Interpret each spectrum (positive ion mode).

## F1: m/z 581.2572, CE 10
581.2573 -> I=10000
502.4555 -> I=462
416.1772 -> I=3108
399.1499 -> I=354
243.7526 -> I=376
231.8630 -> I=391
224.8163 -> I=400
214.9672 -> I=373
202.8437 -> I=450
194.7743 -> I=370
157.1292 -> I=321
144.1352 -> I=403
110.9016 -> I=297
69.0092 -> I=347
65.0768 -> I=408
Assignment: Ion formula C25H37N6O10+; adduct and structure open. A better scan would help confirm this.

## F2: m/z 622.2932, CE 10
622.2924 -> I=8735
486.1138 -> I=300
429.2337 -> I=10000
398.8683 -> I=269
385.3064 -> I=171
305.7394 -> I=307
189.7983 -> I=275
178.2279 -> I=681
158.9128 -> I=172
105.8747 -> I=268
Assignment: C24H48NO17+; most likely C24H44O17 as [M+NH4]+. No structure assigned. A better scan would help confirm this. (p = 0.74).
Ranked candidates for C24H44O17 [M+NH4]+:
- O=C(COCCOCCOCCOCCOCCOCCOCCOCCO)OC1OC(C(=O)O)C(O)C(O)C1O (in silico) (0.12)
- something else (0.88)
Fragment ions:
- 429.2337: C18H37O11+ (C6H11NO6 lost)
- 622.2924: C24H48NO17+ (precursor)

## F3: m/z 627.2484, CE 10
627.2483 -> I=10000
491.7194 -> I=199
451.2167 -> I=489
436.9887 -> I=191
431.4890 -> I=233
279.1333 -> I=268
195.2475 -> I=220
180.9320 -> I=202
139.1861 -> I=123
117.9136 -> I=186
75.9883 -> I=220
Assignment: Tentative composition C24H44NaO17+. This ion alone may not settle the call.

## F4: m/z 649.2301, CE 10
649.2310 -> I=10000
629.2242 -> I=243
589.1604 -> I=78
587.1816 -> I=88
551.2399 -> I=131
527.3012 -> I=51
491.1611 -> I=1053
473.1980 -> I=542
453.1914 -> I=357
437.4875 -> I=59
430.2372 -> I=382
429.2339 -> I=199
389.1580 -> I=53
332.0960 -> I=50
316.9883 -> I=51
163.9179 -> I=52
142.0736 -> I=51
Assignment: Losses from the precursor: HF to 629.2242, C6H8O6 to 473.1980.

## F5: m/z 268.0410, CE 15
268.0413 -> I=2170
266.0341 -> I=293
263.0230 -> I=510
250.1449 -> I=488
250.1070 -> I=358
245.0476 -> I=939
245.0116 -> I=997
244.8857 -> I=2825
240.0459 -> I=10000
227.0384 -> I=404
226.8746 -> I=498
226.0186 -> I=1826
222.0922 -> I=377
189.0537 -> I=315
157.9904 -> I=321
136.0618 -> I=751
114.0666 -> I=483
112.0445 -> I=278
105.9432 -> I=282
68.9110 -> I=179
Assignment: Losses from the precursor: CO to 240.0459.

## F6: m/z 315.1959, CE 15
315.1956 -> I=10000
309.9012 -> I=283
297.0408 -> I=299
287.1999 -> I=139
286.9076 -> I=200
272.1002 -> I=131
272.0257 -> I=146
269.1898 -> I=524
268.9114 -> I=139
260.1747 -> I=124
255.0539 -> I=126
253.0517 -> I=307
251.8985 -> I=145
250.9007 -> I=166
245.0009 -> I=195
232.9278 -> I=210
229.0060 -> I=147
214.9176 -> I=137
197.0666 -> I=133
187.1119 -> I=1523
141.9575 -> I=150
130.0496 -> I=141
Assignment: Tentatively CC(C)c1ccc2c(c1)C(=O)CC1C(C)(C(=O)O)CCCC21C or a related isomer (C20H26O3, [M+H]+). (p = 0.57).
Ranked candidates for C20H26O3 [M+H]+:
- CC(C)c1ccc2c(c1)C(=O)CC1C(C)(C(=O)O)CCCC21C (0.40)
- CC(C)c1ccc2c(c1)C(=O)CC1C(C)(OC=O)CCCC21C (0.18)
- CCc1c(C)ccc2c1C(=O)CC1C(C)(C(=O)O)CCCC21C (0.04)
- something else (0.38)
Fragment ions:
- 187.1119: C13H15O+ (C7H12O2 lost)
- 269.1898: C19H25O+ (CH2O2 lost)
- 315.1956: C20H27O3+ (precursor)

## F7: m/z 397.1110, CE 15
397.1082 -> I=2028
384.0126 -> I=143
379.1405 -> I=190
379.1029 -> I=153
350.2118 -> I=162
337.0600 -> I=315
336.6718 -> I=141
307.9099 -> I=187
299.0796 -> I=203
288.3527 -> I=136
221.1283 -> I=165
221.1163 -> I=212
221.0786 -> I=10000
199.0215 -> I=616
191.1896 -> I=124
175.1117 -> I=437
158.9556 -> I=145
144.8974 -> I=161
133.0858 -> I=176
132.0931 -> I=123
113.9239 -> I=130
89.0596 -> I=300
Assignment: Tentative composition C16H22NaO10+. The call may need more than this one scan. (p = 0.52).
Fragment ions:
- 175.1117: C12H15O+
- 199.0215: C6H8NaO6+ (C10H14O4 lost)
- 221.0786: C10H14NaO4+ (C6H8O6 lost)
- 397.1082: C16H22NaO10+ (precursor)

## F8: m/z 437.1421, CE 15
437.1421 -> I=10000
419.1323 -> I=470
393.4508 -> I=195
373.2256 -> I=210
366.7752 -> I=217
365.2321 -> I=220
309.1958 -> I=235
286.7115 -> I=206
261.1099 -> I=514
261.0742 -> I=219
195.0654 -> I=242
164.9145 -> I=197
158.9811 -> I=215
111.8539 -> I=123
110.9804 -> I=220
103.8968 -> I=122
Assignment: Tentative composition C19H26NaO10+.

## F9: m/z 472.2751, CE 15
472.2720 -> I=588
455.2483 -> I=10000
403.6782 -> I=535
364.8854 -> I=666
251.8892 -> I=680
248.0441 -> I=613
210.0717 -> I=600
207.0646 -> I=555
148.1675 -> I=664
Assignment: Tentative composition C20H42NO11+. A better scan would help confirm this. (p = 0.82).
Fragment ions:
- 207.0646: C11H11O4+
- 455.2483: C20H39O11+ (NH3 lost)
- 472.2720: C20H42NO11+ (precursor)

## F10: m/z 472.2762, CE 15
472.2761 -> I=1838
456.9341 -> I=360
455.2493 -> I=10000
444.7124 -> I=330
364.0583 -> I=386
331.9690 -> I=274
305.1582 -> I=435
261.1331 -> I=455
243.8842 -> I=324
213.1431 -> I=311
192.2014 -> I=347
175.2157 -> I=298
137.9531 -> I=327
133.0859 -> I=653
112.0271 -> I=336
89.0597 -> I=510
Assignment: C20H42NO11+; most likely C20H38O11 as [M+NH4]+. No structure assigned. A better scan would help confirm this. (p = 0.89).
Fragment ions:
- 89.0597: C4H9O2+
- 133.0859: C6H13O3+
- 455.2493: C20H39O11+ (NH3 lost)
- 472.2761: C20H42NO11+ (precursor)

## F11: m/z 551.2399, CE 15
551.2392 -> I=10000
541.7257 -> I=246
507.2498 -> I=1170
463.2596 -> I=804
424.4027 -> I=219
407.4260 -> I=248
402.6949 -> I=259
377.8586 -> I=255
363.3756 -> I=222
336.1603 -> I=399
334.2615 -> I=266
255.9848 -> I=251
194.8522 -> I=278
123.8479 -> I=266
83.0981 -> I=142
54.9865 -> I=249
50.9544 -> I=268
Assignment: Tentative composition C30H35N2O8+. This ion alone may not settle the call.

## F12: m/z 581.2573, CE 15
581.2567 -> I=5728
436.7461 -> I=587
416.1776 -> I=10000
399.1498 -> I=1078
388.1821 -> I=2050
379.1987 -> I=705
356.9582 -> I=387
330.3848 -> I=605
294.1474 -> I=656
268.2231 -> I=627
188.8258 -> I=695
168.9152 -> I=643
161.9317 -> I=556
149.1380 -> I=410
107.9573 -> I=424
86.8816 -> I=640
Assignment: C25H37N6O10+; most likely C25H36N6O10 as [M+H]+. No structure assigned. Likely class: Carboxylic acids and derivatives. A better scan would help confirm this. (p = 0.93).
Fragment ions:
- 379.1987: C18H27N4O5+
- 416.1776: C16H26N5O8+ (C9H11NO2 lost)
- 581.2567: C25H37N6O10+ (precursor)

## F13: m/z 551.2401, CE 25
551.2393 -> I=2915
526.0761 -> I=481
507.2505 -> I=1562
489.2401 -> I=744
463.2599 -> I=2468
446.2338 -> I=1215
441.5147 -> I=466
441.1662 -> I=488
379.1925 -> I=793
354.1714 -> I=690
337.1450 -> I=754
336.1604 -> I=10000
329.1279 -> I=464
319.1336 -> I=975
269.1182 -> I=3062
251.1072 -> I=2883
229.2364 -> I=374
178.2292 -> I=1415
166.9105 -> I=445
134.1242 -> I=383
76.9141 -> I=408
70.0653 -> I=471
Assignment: C30H35N2O8+; most likely C15H17NO4 as [2M+H]+. No structure assigned. This ion alone may not settle the call. (p = 0.78).
Fragment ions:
- 70.0653: C4H8N+
- 251.1072: C17H15O2+
- 269.1182: C17H17O3+
- 319.1336: C21H19O3+
- 336.1604: C21H22NO3+
- 337.1450: C21H21O4+
- 354.1714: C21H24NO4+ (C9H11NO4 lost)
- 441.1662: C23H25N2O7+ (C7H10O lost)
- 446.2338: C28H32NO4+ (C2H3NO4 lost)
- 463.2599: C28H35N2O4+ (C2O4 lost)
- 489.2401: C29H33N2O5+ (CH2O3 lost)
- 507.2505: C29H35N2O6+ (CO2 lost)
- 551.2393: C30H35N2O8+ (precursor)

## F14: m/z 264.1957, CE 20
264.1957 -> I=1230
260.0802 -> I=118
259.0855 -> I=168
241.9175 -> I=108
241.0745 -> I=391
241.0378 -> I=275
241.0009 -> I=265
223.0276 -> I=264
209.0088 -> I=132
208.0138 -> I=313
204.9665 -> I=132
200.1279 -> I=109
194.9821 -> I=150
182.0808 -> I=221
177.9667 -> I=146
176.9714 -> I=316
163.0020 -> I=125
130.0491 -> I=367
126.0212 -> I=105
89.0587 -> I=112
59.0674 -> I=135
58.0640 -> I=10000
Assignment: Ion formula C16H26NO2+; adduct and structure open. A better scan would help confirm this.

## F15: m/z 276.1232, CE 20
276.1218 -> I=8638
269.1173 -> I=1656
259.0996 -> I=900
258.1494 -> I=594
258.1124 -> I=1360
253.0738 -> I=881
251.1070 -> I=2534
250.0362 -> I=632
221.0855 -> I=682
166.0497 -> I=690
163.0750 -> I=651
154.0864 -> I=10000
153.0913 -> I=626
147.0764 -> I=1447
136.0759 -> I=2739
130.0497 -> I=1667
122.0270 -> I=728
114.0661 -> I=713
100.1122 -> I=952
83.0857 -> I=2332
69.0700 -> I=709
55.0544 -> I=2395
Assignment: Losses from the precursor: H2O to 258.1124. Formula candidates: C15H18NO4+, score 0.92. If C15H18NO4+: assigned ions: 258.1124 C15H16NO3+, 166.0497 C8H8NO3+, 163.0750 C10H11O2+, 154.0864 C8H12NO2+, 153.0913 C9H13O2+, 136.0759 C8H10NO+, 130.0497 C5H8NO3+, 83.0857 C6H11+, 69.0700 C5H9+, 55.0544 C4H7+.

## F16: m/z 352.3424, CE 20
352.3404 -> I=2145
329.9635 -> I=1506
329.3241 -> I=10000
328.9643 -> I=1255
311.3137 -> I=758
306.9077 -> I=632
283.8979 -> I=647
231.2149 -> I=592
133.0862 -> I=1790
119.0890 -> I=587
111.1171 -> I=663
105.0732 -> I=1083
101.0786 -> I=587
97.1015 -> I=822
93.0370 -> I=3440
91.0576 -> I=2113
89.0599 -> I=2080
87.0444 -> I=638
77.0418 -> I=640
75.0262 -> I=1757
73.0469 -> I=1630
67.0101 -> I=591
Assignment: Small ions: 133.0862 C6H13O3+, 111.1171 C8H15+, 97.1015 C7H13+, 89.0599 C4H9O2+, 87.0444 C4H7O2+.

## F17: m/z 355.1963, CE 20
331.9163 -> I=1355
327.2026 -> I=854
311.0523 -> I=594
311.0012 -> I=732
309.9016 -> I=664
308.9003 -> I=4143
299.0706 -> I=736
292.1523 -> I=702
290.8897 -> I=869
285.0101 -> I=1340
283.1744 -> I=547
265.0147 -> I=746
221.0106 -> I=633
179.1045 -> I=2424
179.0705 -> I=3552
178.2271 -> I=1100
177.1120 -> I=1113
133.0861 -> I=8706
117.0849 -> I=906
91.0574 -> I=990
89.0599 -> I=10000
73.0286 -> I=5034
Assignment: Tentative composition C15H31O9+. (p = 0.58).
Ranked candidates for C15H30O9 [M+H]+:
- O=C(O)CCOCCOCCOCCOCCOCCOCCO (0.11)
- O=COCCOCCOCCOCCOCCOCCOCCO (in silico) (0.03)
- something else (0.86)
Fragment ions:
- 73.0286: C3H5O2+
- 89.0599: C4H9O2+
- 133.0861: C6H13O3+
- 177.1120: C8H17O4+ (C7H14O5 lost)
- 179.0705: C10H11O3+ (C5H20O6 lost)
- 327.2026: C14H31O8+ (CO lost)

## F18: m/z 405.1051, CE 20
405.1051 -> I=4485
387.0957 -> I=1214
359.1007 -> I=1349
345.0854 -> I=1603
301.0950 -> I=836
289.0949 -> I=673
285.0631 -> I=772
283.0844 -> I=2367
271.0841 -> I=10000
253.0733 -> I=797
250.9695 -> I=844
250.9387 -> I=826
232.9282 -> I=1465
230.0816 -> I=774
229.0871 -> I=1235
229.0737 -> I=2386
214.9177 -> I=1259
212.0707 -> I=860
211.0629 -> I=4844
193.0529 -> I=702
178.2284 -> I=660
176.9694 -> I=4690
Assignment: Losses from the precursor: H2O to 387.0957, CH2O2 to 359.1007, C6H8O6 to 229.0737.

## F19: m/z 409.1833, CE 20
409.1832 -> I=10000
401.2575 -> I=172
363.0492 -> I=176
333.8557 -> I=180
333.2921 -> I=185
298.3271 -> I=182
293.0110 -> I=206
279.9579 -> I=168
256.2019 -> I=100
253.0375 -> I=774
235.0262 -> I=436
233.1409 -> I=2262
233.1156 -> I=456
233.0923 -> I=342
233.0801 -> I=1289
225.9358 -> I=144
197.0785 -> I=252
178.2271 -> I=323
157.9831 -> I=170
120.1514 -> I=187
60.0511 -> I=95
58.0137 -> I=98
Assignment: Tentative composition C16H34KO9+. This ion alone may not settle the call.

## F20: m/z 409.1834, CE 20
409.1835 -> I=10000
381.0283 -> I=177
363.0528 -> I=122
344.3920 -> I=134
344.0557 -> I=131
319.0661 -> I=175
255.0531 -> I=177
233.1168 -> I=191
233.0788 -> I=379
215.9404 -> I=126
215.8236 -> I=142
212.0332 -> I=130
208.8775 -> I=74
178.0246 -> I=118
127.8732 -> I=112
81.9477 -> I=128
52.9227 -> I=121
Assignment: Ion formula C16H34KO9+; adduct and structure open. This ion alone may not settle the call.

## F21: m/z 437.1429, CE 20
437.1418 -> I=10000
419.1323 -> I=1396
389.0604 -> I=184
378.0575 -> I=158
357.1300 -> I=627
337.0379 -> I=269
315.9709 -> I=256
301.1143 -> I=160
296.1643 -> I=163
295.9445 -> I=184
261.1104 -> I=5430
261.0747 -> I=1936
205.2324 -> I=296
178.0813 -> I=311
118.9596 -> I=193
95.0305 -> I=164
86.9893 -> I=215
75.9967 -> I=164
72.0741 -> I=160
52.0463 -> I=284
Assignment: C19H26NaO10+; most likely C19H26O10 as [M+Na]+. No structure assigned. (p = 0.70).
Fragment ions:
- 261.0747: C12H14NaO5+ (C7H12O5 lost)
- 261.1104: C13H18NaO4+ (C6H8O6 lost)
- 419.1323: C19H24NaO9+ (H2O lost)
- 437.1418: C19H26NaO10+ (precursor)

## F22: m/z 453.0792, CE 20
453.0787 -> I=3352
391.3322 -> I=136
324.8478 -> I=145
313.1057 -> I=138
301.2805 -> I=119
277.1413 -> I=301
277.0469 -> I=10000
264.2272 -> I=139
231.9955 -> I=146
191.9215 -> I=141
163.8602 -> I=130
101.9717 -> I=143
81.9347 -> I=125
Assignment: C21H18NaO10+; most likely C21H18O10 as [M+Na]+. No structure assigned. A better scan would help confirm this. (p = 0.88).
Fragment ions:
- 277.0469: C15H10NaO4+ (C6H8O6 lost)
- 453.0787: C21H18NaO10+ (precursor)

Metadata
Study organism: Homo sapiens
Dataset: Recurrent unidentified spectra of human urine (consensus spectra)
